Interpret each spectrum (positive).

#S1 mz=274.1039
184.0633 <1.00>
187.0361 <0.93> = C9H8NaO3+ (C4H9NO lost)
156.0417 <0.86> = C8H7NNaO+
274.1047 <0.31> = precursor
228.0790 <0.30>
265.0764 <0.15>
104.1074 <0.13> = C5H14NO+
85.0287 <0.12> = C4H5O2+
111.0441 <0.07> = C6H7O2+
185.0669 <0.06>
193.0743 <0.05>
202.0587 <0.05>
128.0700 <0.05> = C6H10NO2+
157.0458 <0.05>
158.0408 <0.04>
148.8090 <0.03>
97.0287 <0.03>
Assignment: Best ion formula, uncertain: C13H17NNaO4+. This scan alone may not settle the call. (p = 0.74). Elutes at 95 s.
Possible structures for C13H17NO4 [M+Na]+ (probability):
2-hydroxy-3-methoxy-5-(morpholin-4-ylmethyl)benzaldehyde, COc1cc(CN2CCOCC2)cc(C=O)c1O, p=12%
something else, p=88%

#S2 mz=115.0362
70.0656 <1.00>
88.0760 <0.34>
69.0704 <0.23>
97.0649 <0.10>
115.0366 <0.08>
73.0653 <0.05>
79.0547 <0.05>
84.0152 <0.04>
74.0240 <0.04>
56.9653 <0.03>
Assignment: No annotation. Elutes at 95 s.

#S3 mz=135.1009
73.0653 <1.00> = C4H9O+ from *CCOCC
69.0340 <0.54> = C4H5O+ (C2H10O2 lost)
89.0600 <0.23> = C4H9O2+ (C2H6O lost)
57.0342 <0.22> = C3H5O+ (C3H10O2 lost)
99.0443 <0.11>
59.0498 <0.09> = C3H7O+ (C3H8O2 lost)
73.0289 <0.08> = C3H5O2+ (C3H10O lost)
107.0492 <0.08>
107.0856 <0.06>
71.0496 <0.06> = C4H7O+ (C2H8O2 lost)
117.0543 <0.05>
74.0240 <0.04>
95.0493 <0.04>
75.0274 <0.03>
89.0429 <0.03>
Assignment: Likely 2-(2-Ethoxyethoxy)ethanol, CCOCCOCCO (C6H14O3, [M+H]+). Class: Organooxygen compounds. (p = 0.77). Elutes at 95 s.
Possible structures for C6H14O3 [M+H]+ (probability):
2-(2-Ethoxyethoxy)ethanol, CCOCCOCCO, p=77%
something else, p=23%

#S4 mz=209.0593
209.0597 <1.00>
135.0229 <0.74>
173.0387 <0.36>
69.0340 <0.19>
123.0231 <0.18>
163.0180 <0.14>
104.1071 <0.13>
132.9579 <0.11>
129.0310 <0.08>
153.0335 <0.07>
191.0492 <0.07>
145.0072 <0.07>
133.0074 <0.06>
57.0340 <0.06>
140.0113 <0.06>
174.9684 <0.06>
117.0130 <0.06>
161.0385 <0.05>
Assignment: Precursor loses 2 H2O to 173.0387, C2H6O to 163.0180. Fragments with one fitting formula: 69.0340 C4H5O+, 57.0340 C3H5O+. Tentative formulas, best first: C6H13N2O4S+, score 0.11. Elutes at 95 s.

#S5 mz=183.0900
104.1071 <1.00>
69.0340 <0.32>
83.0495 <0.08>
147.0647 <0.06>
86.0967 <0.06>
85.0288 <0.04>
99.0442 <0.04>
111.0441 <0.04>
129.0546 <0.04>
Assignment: Fragments with one fitting formula: 104.1071 C5H14NO+, 86.0967 C5H12N+. Commonly read as 104.1071 (choline), though other structures fit. Elutes at 97 s.

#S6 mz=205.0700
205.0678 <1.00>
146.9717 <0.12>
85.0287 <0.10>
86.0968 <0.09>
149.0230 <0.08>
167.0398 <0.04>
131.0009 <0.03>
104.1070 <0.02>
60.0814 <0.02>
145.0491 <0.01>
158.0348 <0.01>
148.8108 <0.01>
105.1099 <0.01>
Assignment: Fragments with one fitting formula: 85.0287 C4H5O2+. Commonly read as 85.0287 (the acylcarnitine marker), though other structures fit. Elutes at 97 s.

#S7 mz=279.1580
149.0229 <1.00> = C8H5O3+
202.0592 <0.12>
104.1071 <0.08>
162.1120 <0.08>
57.0706 <0.07> = C4H9+
150.0262 <0.06>
221.0155 <0.04>
Assignment: Likely formula C16H22O4 ([M+H]+, ion C16H23O4+). Class: Benzene and substituted derivatives. This scan alone may not settle the call. (p = 0.74). Elutes at 98 s.
Possible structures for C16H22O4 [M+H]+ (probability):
Dibutyl phthalate, CCCCOC(=O)c1ccccc1C(=O)OCCCC, p=30%
Diisobutyl phthalate, CC(C)COC(=O)c1ccccc1C(=O)OCC(C)C, p=5%
MEHP, CCCCC(CC)COC(=O)c1ccccc1C(=O)O, p=3%
Octyl hydrogen phthalate, CCCCCCCCOC(=O)c1ccccc1C(=O)O, p=3%
something else, p=59%

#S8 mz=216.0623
72.0814 <1.00> = C4H10N+
155.0697 <0.87>
69.0703 <0.80> = C5H9+
62.0607 <0.79> = C2H8NO+
173.0800 <0.71>
111.0441 <0.42>
111.1168 <0.40>
104.1071 <0.38> = C5H14NO+
98.9843 <0.37> = H4O4P+
173.0204 <0.33> = C3H10O6P+ (C2H5N lost)
116.0705 <0.32> = C5H10NO2+ (H5O4P lost)
86.0967 <0.31> = C5H12N+
169.0607 <0.30>
212.1047 <0.28>
127.1116 <0.18>
198.0531 <0.13> = C5H13NO5P+ (H2O lost)
70.0656 <0.12> = C4H8N+
109.1010 <0.11>
Assignment: Likely glycerol-3-phosphoethanolamine, NCCOP(=O)(O)OCC(O)CO (C5H14NO6P, [M+H]+). (p = 0.83). Elutes at 98 s.
Possible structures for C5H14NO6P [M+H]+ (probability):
glycerol-3-phosphoethanolamine, NCCOP(=O)(O)OCC(O)CO, p=83%
something else, p=17%

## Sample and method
The study covers: Bacteria, Fungi
Mass spectrometer: Q Exactive Plus
Run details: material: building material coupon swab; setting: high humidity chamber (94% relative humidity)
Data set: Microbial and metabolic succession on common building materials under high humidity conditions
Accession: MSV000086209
